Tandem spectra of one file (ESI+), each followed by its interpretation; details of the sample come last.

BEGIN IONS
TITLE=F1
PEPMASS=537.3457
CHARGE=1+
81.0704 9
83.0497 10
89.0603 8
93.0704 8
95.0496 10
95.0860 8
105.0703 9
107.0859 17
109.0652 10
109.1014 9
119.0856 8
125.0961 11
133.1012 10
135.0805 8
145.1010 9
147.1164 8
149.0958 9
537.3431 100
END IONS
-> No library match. No confident formula. By mass alone: 147.1164 C11H15+, 145.1010 C11H13+, 135.0805 C9H11O+, 133.1012 C10H13+, 125.0961 C8H13O+, 119.0856 C9H11+, 109.1014 C8H13+, 109.0652 C7H9O+, 107.0859 C8H11+, 105.0703 C8H9+, 95.0860 C7H11+, 95.0496 C6H7O+, 93.0704 C7H9+, 89.0603 C4H9O2+, 83.0497 C5H7O+, 81.0704 C6H9+. Often a marker: 89.0603 (polyethylene glycol unit); isomers are possible. Retention 3.7 min.

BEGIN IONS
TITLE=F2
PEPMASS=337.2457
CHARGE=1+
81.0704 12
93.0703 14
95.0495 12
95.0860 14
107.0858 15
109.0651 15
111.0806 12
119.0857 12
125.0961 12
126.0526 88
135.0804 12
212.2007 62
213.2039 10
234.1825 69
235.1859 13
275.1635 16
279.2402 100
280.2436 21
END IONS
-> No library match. No confident formula. By mass alone: 135.0804 C9H11O+, 125.0961 C8H13O+, 119.0857 C9H11+, 111.0806 C7H11O+, 109.0651 C7H9O+, 107.0858 C8H11+, 95.0860 C7H11+, 95.0495 C6H7O+, 93.0703 C7H9+, 81.0704 C6H9+. Retention 3.7 min.

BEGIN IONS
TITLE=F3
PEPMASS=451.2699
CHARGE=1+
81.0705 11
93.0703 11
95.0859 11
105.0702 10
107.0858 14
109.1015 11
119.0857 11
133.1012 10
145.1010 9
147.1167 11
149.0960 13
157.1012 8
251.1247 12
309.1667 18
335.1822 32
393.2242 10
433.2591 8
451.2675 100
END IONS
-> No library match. No confident formula. Mass differences fit H2O to 433.2591. By mass alone: 157.1012 C12H13+, 149.0960 C10H13O+, 147.1167 C11H15+, 145.1010 C11H13+, 133.1012 C10H13+, 119.0857 C9H11+, 109.1015 C8H13+, 107.0858 C8H11+, 105.0702 C8H9+, 95.0859 C7H11+, 93.0703 C7H9+, 81.0705 C6H9+. Retention 3.7 min.

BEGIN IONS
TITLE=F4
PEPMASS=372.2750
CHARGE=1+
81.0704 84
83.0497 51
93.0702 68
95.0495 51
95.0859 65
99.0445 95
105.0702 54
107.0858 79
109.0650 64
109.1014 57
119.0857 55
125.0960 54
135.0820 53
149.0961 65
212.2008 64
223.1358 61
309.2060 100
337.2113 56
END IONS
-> Best ion formula, uncertain: C20H38NO5+. A better scan would help confirm this. Retention 3.7 min.
Peaks:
  81.0704 C6H9+
  83.0497 C5H7O+
  93.0702 C7H9+
  95.0495 C6H7O+
  95.0859 C7H11+
  99.0445 C5H7O2+
  105.0702 C8H9+
  107.0858 C8H11+
  109.0650 C7H9O+
  109.1014 C8H13+
  119.0857 C9H11+
  125.0960 C8H13O+
  149.0961 C10H13O+
  212.2008 C13H26NO+
  309.2060 C18H29O4+ (C2H9NO lost)

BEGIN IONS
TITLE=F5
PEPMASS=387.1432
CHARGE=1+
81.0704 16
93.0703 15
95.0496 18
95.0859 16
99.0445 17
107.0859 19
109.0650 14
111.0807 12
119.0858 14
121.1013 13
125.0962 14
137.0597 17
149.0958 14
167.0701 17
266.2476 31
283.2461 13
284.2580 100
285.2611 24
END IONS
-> Ion C21H23O7+, likely [M+H]+ of C21H22O7; structure open. Retention 3.7 min.
Peaks:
  81.0704 C6H9+
  93.0703 C7H9+
  95.0496 C6H7O+
  95.0859 C7H11+
  99.0445 C5H7O2+
  107.0859 C8H11+
  109.0650 C7H9O+
  111.0807 C7H11O+
  119.0858 C9H11+
  121.1013 C9H13+
  125.0962 C8H13O+
  137.0597 C8H9O2+
  149.0958 C10H13O+
  167.0701 C9H11O3+

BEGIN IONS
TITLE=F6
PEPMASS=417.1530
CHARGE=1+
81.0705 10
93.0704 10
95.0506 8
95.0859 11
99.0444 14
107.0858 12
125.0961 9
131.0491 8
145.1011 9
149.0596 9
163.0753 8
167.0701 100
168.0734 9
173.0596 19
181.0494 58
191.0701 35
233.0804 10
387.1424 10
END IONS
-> Best ion formula, uncertain: C22H25O8+. A better scan would help confirm this. Retention 3.7 min.
Peaks:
  81.0705 C6H9+
  93.0704 C7H9+
  95.0859 C7H11+
  99.0444 C5H7O2+
  107.0858 C8H11+
  125.0961 C8H13O+
  131.0491 C9H7O+
  145.1011 C11H13+
  149.0596 C9H9O2+
  163.0753 C10H11O2+
  167.0701 C9H11O3+
  173.0596 C11H9O2+
  181.0494 C9H9O4+
  191.0701 C11H11O3+
  233.0804 C13H13O4+

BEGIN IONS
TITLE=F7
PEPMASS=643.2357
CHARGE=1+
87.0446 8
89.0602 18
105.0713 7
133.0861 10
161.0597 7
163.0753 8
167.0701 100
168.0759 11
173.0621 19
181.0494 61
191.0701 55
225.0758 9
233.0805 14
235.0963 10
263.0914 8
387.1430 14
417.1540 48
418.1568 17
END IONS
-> Ion C33H39O13+, likely [M+H]+ of C33H38O13; structure open. Retention 3.7 min.
Peaks:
  87.0446 C4H7O2+
  89.0602 C4H9O2+
  133.0861 C6H13O3+
  161.0597 C10H9O2+
  163.0753 C10H11O2+
  167.0701 C9H11O3+
  181.0494 C9H9O4+
  191.0701 C11H11O3+
  225.0758 C11H13O5+
  233.0805 C13H13O4+
  235.0963 C13H15O4+
  263.0914 C14H15O5+
  387.1430 C21H23O7+
  417.1540 C22H25O8+

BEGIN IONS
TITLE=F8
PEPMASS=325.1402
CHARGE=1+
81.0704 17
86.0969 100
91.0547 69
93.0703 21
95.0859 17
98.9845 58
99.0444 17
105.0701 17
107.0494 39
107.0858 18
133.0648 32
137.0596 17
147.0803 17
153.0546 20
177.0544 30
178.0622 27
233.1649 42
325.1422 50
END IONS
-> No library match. No confident formula. By mass alone: 153.0546 C8H9O3+, 107.0858 C8H11+, 107.0494 C7H7O+, 105.0701 C8H9+, 99.0444 C5H7O2+, 95.0859 C7H11+, 93.0703 C7H9+, 91.0547 C7H7+, 86.0969 C5H12N+, 81.0704 C6H9+. Often a marker: 91.0547 (benzyl or tropylium), 86.0969 (leucine or isoleucine immonium); isomers are possible. Retention 3.7 min.

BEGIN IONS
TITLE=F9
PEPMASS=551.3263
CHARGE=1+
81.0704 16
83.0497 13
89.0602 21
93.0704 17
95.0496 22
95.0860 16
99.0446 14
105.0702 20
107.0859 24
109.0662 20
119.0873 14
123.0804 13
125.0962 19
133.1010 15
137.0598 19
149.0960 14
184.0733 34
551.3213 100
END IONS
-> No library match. No confident formula. By mass alone: 149.0960 C10H13O+, 133.1010 C10H13+, 125.0962 C8H13O+, 107.0859 C8H11+, 105.0702 C8H9+, 99.0446 C5H7O2+, 95.0860 C7H11+, 95.0496 C6H7O+, 93.0704 C7H9+, 89.0602 C4H9O2+, 83.0497 C5H7O+, 81.0704 C6H9+. Often a marker: 89.0602 (polyethylene glycol unit); isomers are possible. Retention 3.7 min.

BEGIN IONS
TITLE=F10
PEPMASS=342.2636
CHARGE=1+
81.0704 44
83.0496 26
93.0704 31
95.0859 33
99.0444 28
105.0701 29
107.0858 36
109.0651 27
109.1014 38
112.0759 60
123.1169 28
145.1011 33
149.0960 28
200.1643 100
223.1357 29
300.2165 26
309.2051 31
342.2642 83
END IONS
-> Best ion formula, uncertain: C19H36NO4+. Retention 3.7 min.
Peaks:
  81.0704 C6H9+
  83.0496 C5H7O+
  93.0704 C7H9+
  95.0859 C7H11+
  99.0444 C5H7O2+
  105.0701 C8H9+
  107.0858 C8H11+
  109.0651 C7H9O+
  109.1014 C8H13+
  123.1169 C9H15+
  145.1011 C11H13+
  149.0960 C10H13O+
  200.1643 C11H22NO2+
  300.2165 C16H30NO4+ (C3H6 lost)
  342.2642 C19H36NO4+ (precursor)

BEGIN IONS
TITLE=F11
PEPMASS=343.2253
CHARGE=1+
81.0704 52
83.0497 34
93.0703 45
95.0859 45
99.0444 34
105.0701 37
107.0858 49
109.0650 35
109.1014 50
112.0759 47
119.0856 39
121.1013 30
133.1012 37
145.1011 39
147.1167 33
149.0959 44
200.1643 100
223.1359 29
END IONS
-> Best ion formula, uncertain: C22H31O3+. Retention 3.7 min.
Peaks:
  81.0704 C6H9+
  83.0497 C5H7O+
  93.0703 C7H9+
  95.0859 C7H11+
  99.0444 C5H7O2+
  105.0701 C8H9+
  107.0858 C8H11+
  109.0650 C7H9O+
  109.1014 C8H13+
  119.0856 C9H11+
  121.1013 C9H13+
  133.1012 C10H13+
  145.1011 C11H13+
  147.1167 C11H15+
  149.0959 C10H13O+

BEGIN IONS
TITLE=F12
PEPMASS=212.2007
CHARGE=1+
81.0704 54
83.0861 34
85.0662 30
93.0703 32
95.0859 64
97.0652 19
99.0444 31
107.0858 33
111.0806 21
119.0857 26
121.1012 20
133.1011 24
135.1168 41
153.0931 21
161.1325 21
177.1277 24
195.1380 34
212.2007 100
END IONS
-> Ion C13H26NO+, likely [M+H]+ of C13H25NO; structure open. Retention 3.8 min.

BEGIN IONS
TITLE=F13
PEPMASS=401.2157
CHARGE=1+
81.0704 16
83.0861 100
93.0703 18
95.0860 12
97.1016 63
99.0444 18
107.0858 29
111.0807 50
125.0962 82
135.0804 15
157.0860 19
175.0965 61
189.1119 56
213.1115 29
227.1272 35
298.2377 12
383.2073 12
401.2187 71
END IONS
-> Best ion formula, uncertain: C20H33O8+. May be an in-source fragment. Retention 3.8 min.
Peaks:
  81.0704 C6H9+
  83.0861 C6H11+
  93.0703 C7H9+
  95.0860 C7H11+
  97.1016 C7H13+
  99.0444 C5H7O2+
  107.0858 C8H11+
  111.0807 C7H11O+
  125.0962 C8H13O+
  135.0804 C9H11O+
  157.0860 C8H13O3+
  175.0965 C8H15O4+
  189.1119 C9H17O4+
  213.1115 C11H17O4+
  227.1272 C12H19O4+
  383.2073 C20H31O7+ (H2O lost)
  401.2187 C20H33O8+ (precursor)

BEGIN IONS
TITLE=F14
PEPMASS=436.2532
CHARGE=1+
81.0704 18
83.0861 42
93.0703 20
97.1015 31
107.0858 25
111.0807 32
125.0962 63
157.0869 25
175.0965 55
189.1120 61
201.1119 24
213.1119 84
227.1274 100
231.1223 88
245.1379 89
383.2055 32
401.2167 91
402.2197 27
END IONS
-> Best ion formula, uncertain: C20H38NO9+. Retention 3.8 min.
Peaks:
  81.0704 C6H9+
  83.0861 C6H11+
  93.0703 C7H9+
  97.1015 C7H13+
  107.0858 C8H11+
  111.0807 C7H11O+
  125.0962 C8H13O+
  157.0869 C8H13O3+
  175.0965 C8H15O4+
  189.1120 C9H17O4+
  201.1119 C10H17O4+
  213.1119 C11H17O4+
  227.1274 C12H19O4+
  231.1223 C11H19O5+
  245.1379 C12H21O5+
  383.2055 C20H31O7+ (2 H2O + NH3 lost)
  401.2167 C20H33O8+ (H2O + NH3 lost)

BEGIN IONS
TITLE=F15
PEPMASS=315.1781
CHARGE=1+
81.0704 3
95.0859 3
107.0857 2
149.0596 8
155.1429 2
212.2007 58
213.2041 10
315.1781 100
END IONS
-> Best ion formula, uncertain: C14H28NaO6+. Another ion of the same compound would help confirm this. Retention 3.8 min.

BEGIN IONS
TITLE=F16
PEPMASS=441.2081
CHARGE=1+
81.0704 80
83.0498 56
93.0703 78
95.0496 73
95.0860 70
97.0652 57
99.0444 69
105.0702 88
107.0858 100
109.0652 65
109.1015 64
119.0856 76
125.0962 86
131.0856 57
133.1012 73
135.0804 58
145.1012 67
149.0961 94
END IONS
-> Best ion formula, uncertain: C20H34NaO9+. Retention 3.8 min.
Peaks:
  81.0704 C6H9+
  83.0498 C5H7O+
  93.0703 C7H9+
  95.0496 C6H7O+
  95.0860 C7H11+
  97.0652 C6H9O+
  99.0444 C5H7O2+
  105.0702 C8H9+
  107.0858 C8H11+
  109.0652 C7H9O+
  109.1015 C8H13+
  119.0856 C9H11+
  125.0962 C8H13O+
  131.0856 C10H11+
  133.1012 C10H13+
  135.0804 C9H11O+
  145.1012 C11H13+
  149.0961 C10H13O+

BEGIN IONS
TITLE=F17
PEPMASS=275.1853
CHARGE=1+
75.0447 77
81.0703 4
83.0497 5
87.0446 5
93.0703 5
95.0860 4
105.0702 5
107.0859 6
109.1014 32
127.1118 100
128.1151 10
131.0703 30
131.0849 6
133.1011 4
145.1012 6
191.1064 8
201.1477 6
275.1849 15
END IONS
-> Best ion formula, uncertain: C14H27O5+. Retention 3.8 min.
Peaks:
  75.0447 C3H7O2+
  83.0497 C5H7O+
  87.0446 C4H7O2+
  93.0703 C7H9+
  95.0860 C7H11+
  105.0702 C8H9+
  107.0859 C8H11+
  109.1014 C8H13+
  127.1118 C8H15O+
  131.0703 C6H11O3+
  131.0849 C10H11+
  133.1011 C10H13+
  145.1012 C11H13+
  191.1064 C12H15O2+ (C2H12O3 lost)
  201.1477 C11H21O3+ (C3H6O2 lost)
  275.1849 C14H27O5+ (precursor)

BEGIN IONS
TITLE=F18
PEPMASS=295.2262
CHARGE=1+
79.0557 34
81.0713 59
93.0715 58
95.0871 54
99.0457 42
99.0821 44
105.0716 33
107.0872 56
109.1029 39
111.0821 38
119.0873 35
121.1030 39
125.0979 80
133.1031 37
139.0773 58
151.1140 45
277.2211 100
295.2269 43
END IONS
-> Composition C18H31O3+; not identified further. A better scan would help confirm this. Some main peaks are unassigned, so the spectrum may be mixed. Retention 3.8 min.

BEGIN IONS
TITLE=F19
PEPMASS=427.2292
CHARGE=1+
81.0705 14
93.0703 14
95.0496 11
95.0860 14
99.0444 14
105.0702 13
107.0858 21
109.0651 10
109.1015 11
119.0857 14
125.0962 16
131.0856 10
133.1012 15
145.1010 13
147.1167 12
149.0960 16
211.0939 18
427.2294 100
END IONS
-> Best ion formula, uncertain: C20H36NaO8+. Retention 3.8 min.
Peaks:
  81.0705 C6H9+
  93.0703 C7H9+
  95.0496 C6H7O+
  95.0860 C7H11+
  99.0444 C5H7O2+
  105.0702 C8H9+
  107.0858 C8H11+
  109.0651 C7H9O+
  109.1015 C8H13+
  119.0857 C9H11+
  125.0962 C8H13O+
  131.0856 C10H11+
  133.1012 C10H13+
  145.1010 C11H13+
  147.1167 C11H15+
  149.0960 C10H13O+
  211.0939 C9H16NaO4+
  427.2294 C20H36NaO8+ (precursor)

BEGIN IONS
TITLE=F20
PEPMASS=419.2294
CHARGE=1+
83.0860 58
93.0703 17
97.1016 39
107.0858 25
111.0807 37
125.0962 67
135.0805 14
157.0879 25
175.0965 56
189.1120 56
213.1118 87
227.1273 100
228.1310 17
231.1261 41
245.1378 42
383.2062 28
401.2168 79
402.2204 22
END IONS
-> Best ion formula, uncertain: C20H35O9+. Retention 3.8 min.
Peaks:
  83.0860 C6H11+
  93.0703 C7H9+
  97.1016 C7H13+
  107.0858 C8H11+
  111.0807 C7H11O+
  125.0962 C8H13O+
  135.0805 C9H11O+
  175.0965 C8H15O4+
  189.1120 C9H17O4+
  213.1118 C11H17O4+
  227.1273 C12H19O4+
  245.1378 C12H21O5+
  383.2062 C20H31O7+ (2 H2O lost)
  401.2168 C20H33O8+ (H2O lost)

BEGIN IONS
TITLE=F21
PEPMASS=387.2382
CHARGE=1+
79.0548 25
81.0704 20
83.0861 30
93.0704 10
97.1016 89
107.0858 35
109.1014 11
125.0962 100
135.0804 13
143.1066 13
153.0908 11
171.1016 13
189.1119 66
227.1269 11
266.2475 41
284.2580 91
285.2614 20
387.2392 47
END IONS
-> Composition C20H35O7+; not identified further. A better scan would help confirm this. Retention 3.8 min.
Peaks:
  79.0548 C6H7+
  81.0704 C6H9+
  83.0861 C6H11+
  93.0704 C7H9+
  97.1016 C7H13+
  107.0858 C8H11+
  109.1014 C8H13+
  125.0962 C8H13O+
  135.0804 C9H11O+
  143.1066 C8H15O2+
  153.0908 C9H13O2+
  171.1016 C9H15O3+
  189.1119 C9H17O4+
  387.2392 C20H35O7+ (precursor)

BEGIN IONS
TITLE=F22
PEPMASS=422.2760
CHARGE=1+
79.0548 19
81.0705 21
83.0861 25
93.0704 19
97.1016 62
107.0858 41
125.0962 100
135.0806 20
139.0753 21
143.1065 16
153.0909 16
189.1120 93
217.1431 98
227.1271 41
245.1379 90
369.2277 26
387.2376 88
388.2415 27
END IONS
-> Best ion formula, uncertain: C20H40NO8+. Retention 3.8 min.
Peaks:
  79.0548 C6H7+
  81.0705 C6H9+
  83.0861 C6H11+
  93.0704 C7H9+
  97.1016 C7H13+
  107.0858 C8H11+
  125.0962 C8H13O+
  135.0806 C9H11O+
  139.0753 C8H11O2+
  143.1065 C8H15O2+
  153.0909 C9H13O2+
  189.1120 C9H17O4+
  217.1431 C11H21O4+
  227.1271 C12H19O4+
  245.1379 C12H21O5+
  369.2277 C20H33O6+ (2 H2O + NH3 lost)
  387.2376 C20H35O7+ (H2O + NH3 lost)

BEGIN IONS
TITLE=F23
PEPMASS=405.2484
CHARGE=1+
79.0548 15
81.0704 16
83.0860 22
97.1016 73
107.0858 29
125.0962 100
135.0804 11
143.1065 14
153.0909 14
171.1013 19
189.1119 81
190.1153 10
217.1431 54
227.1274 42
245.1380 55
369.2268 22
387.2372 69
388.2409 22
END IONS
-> Best ion formula, uncertain: C20H37O8+. Retention 3.8 min.
Peaks:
  79.0548 C6H7+
  81.0704 C6H9+
  83.0860 C6H11+
  97.1016 C7H13+
  107.0858 C8H11+
  125.0962 C8H13O+
  135.0804 C9H11O+
  143.1065 C8H15O2+
  153.0909 C9H13O2+
  171.1013 C9H15O3+
  189.1119 C9H17O4+
  217.1431 C11H21O4+
  227.1274 C12H19O4+
  245.1380 C12H21O5+
  369.2268 C20H33O6+ (2 H2O lost)
  387.2372 C20H35O7+ (H2O lost)

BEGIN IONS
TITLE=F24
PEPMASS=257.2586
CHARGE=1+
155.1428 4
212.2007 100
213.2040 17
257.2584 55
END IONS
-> [M+H]+ of C15H32N2O, probably N-[3-(dimethylamino)propyl]decanamide, CCCCCCCCCC(=O)NCCCN(C)C. Retention 3.9 min.
Ranked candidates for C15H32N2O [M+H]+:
  N-[3-(dimethylamino)propyl]decanamide, CCCCCCCCCC(=O)NCCCN(C)C, p=0.79
  not listed, p=0.21
Peaks:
  212.2007 C13H26NO+ (C2H7N lost)
  257.2584 C15H33N2O+ (precursor)

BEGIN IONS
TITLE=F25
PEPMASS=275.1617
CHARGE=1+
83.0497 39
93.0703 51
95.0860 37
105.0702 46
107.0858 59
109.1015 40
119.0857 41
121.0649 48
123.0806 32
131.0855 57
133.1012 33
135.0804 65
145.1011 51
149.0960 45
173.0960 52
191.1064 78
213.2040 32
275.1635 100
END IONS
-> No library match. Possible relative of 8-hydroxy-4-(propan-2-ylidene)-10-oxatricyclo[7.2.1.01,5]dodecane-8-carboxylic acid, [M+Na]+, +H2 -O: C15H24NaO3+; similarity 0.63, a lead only. Formula candidates: C15H24NaO3+ (score 0.16, explains 96%). By mass alone: 149.0960 C10H13O+, 135.0804 C9H11O+, 133.1012 C10H13+, 121.0649 C8H9O+, 119.0857 C9H11+, 109.1015 C8H13+, 107.0858 C8H11+, 105.0702 C8H9+, 95.0860 C7H11+, 93.0703 C7H9+, 83.0497 C5H7O+. Retention 3.9 min.

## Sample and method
Listed for the study as a whole: Homo sapiens, environmental samples
Mass spectrometer: Orbitrap (Q-Exactive)
Study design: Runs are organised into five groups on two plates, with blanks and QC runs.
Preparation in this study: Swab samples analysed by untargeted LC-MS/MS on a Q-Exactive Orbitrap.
Material: swab
Repository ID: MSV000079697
